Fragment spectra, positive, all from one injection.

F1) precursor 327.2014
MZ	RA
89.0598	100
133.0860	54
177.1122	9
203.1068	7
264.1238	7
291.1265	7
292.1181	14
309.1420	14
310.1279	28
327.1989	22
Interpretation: [M+H]+ of C14H30O8; a weak lead is heptaethylene glycol, OCCOCCOCCOCCOCCOCCOCCO or something close to it. Observed at 190 s.
Assigned peaks: m/z 89.0598 C4H9O2+ | m/z 133.0860 C6H13O3+ | m/z 177.1122 C8H17O4+ | m/z 327.1989 C14H31O8+ precursor
Possible structures for C14H30O8 [M+H]+ (probability): heptaethylene glycol, OCCOCCOCCOCCOCCOCCOCCO: 13% | not listed: 87%

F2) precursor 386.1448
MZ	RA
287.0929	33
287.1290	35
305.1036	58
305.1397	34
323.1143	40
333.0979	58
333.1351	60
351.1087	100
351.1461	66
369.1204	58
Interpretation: Likely formula C17H20O9 ([M+NH4]+, ion C17H24NO9+). Observed at 193 s.

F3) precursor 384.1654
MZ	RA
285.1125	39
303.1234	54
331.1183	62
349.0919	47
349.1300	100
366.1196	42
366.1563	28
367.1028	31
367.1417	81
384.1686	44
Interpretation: Ion formula C18H26NO8+; adduct and structure open. Observed at 193 s.
Assigned peaks: m/z 285.1125 C17H17O4+ (loss of CH9NO4) | m/z 303.1234 C17H19O5+ (loss of CH7NO3) | m/z 331.1183 C18H19O6+ (loss of 2 H2O + NH3) | m/z 366.1563 C18H24NO7+ (loss of H2O) | m/z 384.1686 C18H26NO8+ precursor

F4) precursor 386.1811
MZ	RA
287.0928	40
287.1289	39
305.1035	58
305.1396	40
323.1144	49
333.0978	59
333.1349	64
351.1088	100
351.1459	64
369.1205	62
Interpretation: Likely formula C18H24O8 ([M+NH4]+, ion C18H28NO8+). Observed at 195 s.

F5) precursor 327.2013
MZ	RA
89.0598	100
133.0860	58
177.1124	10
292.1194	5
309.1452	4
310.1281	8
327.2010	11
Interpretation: [M+H]+ of C14H30O8; a weak lead is heptaethylene glycol, OCCOCCOCCOCCOCCOCCOCCO or something close to it. Observed at 196 s.
Assigned peaks: m/z 89.0598 C4H9O2+ | m/z 133.0860 C6H13O3+ | m/z 177.1124 C8H17O4+ | m/z 327.2010 C14H31O8+ precursor
Possible structures for C14H30O8 [M+H]+ (probability): heptaethylene glycol, OCCOCCOCCOCCOCCOCCOCCO: 14% | not listed: 86%

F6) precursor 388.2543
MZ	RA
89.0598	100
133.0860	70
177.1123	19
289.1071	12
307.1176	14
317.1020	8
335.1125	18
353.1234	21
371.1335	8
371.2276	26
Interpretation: Tentatively Octaethylene glycol, OCCOCCOCCOCCOCCOCCOCCOCCO (C16H34O9, [M+NH4]+). Likely class: Organooxygen compounds. Observed at 199 s.
Assigned peaks: m/z 89.0598 C4H9O2+ | m/z 133.0860 C6H13O3+ | m/z 177.1123 C8H17O4+ | m/z 371.2276 C16H35O9+ (loss of NH3)
Possible structures for C16H34O9 [M+NH4]+ (probability): Octaethylene glycol, OCCOCCOCCOCCOCCOCCOCCOCCO: 61% | not listed: 39%

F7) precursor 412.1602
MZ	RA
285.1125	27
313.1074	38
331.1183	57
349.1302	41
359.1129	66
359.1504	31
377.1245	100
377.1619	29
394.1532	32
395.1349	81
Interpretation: Likely formula C19H22O9 ([M+NH4]+, ion C19H26NO9+). Observed at 199 s.
Assigned peaks: m/z 285.1125 C17H17O4+ | m/z 313.1074 C18H17O5+ (loss of CH9NO4) | m/z 331.1183 C18H19O6+ (loss of CH7NO3) | m/z 359.1129 C19H19O7+ (loss of 2 H2O + NH3) | m/z 377.1245 C19H21O8+ (loss of H2O + NH3) | m/z 395.1349 C19H23O9+ (loss of NH3)

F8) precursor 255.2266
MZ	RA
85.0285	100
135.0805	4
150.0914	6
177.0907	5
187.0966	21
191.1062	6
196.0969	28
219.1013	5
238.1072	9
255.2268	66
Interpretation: No confident match or formula. Observed at 199 s.

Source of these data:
Source given for the study: environmental samples
Acquired on: Q Exactive
Study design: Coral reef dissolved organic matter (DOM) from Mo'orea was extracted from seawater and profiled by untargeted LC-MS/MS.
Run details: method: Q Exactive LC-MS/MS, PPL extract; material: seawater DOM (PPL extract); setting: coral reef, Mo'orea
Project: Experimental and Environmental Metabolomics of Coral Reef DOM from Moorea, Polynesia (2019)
